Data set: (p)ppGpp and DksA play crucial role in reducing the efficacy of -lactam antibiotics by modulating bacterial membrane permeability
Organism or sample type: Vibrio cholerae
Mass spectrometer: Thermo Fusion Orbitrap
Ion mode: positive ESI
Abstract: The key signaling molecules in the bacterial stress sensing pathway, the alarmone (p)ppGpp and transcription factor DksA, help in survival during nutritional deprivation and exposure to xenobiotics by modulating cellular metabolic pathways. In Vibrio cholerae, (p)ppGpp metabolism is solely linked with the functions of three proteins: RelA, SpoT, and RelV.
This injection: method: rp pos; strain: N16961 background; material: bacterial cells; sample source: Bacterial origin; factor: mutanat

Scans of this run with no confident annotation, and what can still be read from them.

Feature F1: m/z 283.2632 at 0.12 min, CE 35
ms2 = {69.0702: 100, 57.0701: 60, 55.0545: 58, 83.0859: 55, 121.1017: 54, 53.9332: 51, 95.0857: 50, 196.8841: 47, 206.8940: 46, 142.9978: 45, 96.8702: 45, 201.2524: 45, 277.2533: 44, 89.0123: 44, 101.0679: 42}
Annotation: Ion formula probably C18H35O2+. The spectrum may be mixed.

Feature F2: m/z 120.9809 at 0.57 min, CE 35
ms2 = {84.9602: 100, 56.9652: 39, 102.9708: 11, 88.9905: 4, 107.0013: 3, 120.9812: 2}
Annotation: Likely inorganic or metal-containing ion. The spectrum may be mixed.

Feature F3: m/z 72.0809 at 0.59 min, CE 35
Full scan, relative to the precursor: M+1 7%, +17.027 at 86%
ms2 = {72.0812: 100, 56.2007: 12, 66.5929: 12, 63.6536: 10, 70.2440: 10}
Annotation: Ion formula probably C4H10N+. Another ion of the same compound would help confirm this.

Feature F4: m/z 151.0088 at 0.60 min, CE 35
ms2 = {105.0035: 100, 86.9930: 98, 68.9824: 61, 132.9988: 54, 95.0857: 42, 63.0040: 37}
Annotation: Likely magnesium adduct ion: MgC3H6NO3Na+. The spectrum may be mixed.

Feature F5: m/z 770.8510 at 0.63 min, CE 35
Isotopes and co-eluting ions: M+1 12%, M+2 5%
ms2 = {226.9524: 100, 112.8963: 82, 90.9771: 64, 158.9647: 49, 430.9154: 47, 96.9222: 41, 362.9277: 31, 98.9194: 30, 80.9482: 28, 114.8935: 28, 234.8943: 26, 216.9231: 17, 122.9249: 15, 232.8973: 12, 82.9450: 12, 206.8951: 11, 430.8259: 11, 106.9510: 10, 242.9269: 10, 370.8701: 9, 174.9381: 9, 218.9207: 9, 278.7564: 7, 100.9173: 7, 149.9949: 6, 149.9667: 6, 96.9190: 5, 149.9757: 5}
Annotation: Likely salt cluster ion: C11H11O22Na12+.

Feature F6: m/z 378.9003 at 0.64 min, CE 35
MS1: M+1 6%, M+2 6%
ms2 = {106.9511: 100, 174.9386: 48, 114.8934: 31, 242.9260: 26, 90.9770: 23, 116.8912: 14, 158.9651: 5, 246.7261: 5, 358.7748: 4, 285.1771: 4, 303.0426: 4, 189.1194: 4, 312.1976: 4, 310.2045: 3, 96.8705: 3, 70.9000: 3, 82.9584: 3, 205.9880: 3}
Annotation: Likely inorganic or metal-containing ion.

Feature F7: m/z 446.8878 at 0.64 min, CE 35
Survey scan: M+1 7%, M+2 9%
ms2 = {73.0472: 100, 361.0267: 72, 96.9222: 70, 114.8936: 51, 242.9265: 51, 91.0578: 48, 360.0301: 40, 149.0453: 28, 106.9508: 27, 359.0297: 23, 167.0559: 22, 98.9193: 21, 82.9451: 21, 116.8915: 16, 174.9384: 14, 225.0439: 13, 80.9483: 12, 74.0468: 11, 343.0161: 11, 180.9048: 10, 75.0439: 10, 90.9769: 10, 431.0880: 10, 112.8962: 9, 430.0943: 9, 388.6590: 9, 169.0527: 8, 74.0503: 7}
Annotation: Likely inorganic or metal-containing ion. A better scan would help confirm this.

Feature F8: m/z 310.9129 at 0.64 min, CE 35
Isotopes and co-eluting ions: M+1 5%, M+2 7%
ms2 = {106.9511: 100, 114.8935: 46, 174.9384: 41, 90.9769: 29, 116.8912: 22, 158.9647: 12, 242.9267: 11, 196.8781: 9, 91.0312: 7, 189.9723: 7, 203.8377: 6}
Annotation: Likely inorganic or metal-containing ion.

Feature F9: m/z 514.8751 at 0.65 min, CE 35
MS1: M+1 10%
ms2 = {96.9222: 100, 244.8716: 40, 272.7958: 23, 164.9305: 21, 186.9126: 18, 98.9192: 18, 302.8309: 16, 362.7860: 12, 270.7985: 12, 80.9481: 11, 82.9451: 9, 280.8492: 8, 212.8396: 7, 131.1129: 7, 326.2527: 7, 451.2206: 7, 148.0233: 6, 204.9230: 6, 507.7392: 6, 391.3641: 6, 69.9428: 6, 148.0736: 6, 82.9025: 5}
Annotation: Likely inorganic or metal-containing ion.

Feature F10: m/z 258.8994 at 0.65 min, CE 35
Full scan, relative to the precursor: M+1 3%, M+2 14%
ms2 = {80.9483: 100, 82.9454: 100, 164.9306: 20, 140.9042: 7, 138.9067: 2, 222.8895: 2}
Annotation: Likely inorganic or metal-containing ion.

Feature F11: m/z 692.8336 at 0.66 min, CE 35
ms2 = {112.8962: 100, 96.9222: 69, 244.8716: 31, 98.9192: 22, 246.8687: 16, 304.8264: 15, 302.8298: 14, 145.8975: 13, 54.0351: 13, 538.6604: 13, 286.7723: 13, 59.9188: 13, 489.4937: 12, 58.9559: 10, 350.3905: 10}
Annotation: Likely inorganic or metal-containing ion. The spectrum may be mixed.

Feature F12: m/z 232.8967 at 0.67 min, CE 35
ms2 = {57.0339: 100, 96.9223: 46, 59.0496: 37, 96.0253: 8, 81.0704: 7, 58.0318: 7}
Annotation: Likely inorganic or metal-containing ion. A better scan would help confirm this. The spectrum may be mixed.

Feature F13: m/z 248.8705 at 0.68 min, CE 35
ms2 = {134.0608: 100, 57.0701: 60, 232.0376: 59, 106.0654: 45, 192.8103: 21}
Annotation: Unknown. The spectrum may be mixed.

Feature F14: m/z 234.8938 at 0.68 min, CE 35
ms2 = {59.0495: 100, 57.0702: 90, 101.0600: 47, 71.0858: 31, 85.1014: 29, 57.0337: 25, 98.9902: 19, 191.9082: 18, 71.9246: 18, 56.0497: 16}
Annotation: Unassigned. The spectrum may be mixed.

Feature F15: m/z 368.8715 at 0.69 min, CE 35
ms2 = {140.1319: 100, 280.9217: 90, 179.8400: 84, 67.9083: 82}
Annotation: Likely inorganic or metal-containing ion.

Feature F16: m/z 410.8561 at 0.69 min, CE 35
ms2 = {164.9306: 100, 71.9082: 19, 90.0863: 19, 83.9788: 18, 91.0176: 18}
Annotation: Likely inorganic or metal-containing ion.

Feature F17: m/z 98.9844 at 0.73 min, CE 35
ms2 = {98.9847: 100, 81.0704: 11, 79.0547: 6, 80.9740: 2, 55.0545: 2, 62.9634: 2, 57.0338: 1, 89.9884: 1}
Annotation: Ion formula H4O4P+; adduct and structure open. Possibly formed in the source.

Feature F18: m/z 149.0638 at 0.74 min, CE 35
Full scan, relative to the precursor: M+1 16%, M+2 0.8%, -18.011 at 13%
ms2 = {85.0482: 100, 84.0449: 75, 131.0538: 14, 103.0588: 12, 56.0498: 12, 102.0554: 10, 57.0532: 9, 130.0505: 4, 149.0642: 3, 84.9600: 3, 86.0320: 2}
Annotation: Ion formula C5H10NO4+; adduct and structure open. The selected precursor is its M+1 isotope peak.

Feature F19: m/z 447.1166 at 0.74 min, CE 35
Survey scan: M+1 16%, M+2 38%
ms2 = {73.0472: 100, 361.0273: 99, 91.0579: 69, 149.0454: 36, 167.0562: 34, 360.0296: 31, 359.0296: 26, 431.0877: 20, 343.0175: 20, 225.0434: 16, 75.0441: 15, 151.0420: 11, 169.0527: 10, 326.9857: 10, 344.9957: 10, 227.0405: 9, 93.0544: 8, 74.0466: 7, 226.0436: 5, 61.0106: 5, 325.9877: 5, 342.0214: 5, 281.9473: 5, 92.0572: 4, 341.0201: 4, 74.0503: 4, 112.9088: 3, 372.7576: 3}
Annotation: Small ions: 149.0454 C5H9O5+, 75.0441 C3H7O2+.
